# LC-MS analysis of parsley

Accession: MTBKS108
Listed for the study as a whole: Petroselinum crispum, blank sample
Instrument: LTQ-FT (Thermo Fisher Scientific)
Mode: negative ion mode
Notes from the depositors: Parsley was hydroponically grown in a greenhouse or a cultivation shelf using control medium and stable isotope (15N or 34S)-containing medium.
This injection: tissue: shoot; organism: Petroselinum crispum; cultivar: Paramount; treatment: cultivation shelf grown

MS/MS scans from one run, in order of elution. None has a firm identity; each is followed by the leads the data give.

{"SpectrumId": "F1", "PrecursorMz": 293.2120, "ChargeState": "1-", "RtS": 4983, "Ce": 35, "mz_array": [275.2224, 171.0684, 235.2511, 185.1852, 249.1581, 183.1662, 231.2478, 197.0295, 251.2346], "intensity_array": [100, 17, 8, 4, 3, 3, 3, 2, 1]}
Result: Tentative composition C18H29O3-. This scan alone may not settle the call. Some main peaks are unassigned, so the spectrum may be mixed.

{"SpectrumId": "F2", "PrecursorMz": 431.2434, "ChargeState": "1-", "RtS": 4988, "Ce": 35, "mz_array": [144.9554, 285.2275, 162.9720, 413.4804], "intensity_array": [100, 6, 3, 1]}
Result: The ion is C25H35O6-. This scan alone may not settle the call. Some main peaks are unassigned, so the spectrum may be mixed.

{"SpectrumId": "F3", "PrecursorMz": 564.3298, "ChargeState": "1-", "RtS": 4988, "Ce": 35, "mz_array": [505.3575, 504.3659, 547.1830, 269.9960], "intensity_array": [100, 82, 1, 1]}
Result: Tentative composition C27H51NO9P-. This scan alone may not settle the call.

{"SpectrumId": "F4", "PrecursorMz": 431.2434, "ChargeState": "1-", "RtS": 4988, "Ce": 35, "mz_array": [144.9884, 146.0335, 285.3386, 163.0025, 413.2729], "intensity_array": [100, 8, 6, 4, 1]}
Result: The ion is C25H35O6-. This scan alone may not settle the call. Some main peaks are unassigned, so the spectrum may be mixed.

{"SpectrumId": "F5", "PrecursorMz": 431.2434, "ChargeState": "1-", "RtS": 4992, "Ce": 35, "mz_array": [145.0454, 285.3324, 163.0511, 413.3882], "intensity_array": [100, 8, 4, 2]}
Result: The ion is C25H35O6-. This scan alone may not settle the call. Some main peaks are unassigned, so the spectrum may be mixed.

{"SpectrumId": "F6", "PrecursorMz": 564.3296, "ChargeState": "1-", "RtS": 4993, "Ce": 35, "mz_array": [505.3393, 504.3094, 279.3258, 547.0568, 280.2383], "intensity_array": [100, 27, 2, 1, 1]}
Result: The ion is C27H51NO9P-.

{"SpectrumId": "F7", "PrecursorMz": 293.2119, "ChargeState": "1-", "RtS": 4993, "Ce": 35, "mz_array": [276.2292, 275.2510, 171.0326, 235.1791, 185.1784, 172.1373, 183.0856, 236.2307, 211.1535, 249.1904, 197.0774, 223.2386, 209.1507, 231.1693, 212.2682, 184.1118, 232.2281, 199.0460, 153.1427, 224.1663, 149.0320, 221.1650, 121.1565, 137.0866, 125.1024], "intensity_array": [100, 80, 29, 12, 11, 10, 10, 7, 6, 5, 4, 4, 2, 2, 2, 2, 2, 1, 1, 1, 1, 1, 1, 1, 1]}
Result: Tentative composition C18H29O3-. This scan alone may not settle the call. Some main peaks are unassigned, so the spectrum may be mixed.

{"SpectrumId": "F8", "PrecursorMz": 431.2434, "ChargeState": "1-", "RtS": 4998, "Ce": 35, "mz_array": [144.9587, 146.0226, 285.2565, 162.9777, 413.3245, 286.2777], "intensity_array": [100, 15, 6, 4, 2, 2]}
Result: The ion is C25H35O6-. This scan alone may not settle the call. Some main peaks are unassigned, so the spectrum may be mixed.

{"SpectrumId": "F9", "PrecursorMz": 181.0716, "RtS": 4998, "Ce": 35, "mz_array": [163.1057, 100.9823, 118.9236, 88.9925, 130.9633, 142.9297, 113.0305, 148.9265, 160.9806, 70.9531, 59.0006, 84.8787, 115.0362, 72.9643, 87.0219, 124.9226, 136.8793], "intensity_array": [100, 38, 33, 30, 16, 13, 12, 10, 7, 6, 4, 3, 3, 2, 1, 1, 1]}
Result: Tentative composition C6H13O6-. This scan alone may not settle the call. Some main peaks are unassigned, so the spectrum may be mixed.

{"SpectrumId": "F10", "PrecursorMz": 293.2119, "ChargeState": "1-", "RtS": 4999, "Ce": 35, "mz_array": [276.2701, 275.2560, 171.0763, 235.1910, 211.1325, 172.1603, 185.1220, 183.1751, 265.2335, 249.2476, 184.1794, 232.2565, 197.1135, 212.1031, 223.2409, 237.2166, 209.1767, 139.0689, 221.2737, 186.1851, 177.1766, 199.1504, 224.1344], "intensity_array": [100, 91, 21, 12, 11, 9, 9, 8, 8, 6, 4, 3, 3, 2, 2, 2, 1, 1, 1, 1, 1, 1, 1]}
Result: The ion is C18H29O3-. This scan alone may not settle the call. Some main peaks are unassigned, so the spectrum may be mixed.

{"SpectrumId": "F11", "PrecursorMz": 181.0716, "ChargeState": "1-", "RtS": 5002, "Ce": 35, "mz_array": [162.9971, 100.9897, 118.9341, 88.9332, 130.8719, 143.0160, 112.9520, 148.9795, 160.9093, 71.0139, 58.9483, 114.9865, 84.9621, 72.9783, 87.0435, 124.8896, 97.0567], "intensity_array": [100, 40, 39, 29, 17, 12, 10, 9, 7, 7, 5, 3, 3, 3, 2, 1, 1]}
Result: Tentative composition C6H13O6-. Some main peaks are unassigned, so the spectrum may be mixed.

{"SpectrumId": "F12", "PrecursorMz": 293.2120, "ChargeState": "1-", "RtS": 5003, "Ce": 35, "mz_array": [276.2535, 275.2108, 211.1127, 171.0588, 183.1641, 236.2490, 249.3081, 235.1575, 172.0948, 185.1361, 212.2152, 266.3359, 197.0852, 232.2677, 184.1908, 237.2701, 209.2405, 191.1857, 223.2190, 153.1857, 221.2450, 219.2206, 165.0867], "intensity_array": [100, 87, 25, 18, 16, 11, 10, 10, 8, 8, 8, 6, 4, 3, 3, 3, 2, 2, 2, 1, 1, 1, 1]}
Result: The ion is C18H29O3-. This scan alone may not settle the call. Some main peaks are unassigned, so the spectrum may be mixed.

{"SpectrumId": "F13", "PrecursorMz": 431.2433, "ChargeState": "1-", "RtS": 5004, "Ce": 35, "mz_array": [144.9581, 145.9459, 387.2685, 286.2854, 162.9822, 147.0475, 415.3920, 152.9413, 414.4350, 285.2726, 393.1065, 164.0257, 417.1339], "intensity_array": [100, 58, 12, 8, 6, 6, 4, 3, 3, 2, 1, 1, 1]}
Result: The ion is C25H35O6-. This scan alone may not settle the call. Some main peaks are unassigned, so the spectrum may be mixed.

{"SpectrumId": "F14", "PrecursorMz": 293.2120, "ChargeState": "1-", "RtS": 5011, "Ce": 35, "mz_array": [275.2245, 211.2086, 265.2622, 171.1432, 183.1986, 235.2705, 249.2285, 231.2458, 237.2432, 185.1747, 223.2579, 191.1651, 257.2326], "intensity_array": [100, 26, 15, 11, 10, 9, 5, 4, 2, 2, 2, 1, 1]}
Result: Tentative composition C18H29O3-. This scan alone may not settle the call. Some main peaks are unassigned, so the spectrum may be mixed.

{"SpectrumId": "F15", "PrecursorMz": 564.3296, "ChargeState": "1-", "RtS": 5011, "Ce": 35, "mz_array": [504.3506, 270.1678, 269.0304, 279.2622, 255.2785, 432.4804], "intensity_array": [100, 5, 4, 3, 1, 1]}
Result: Tentative composition C27H51NO9P-. This scan alone may not settle the call.
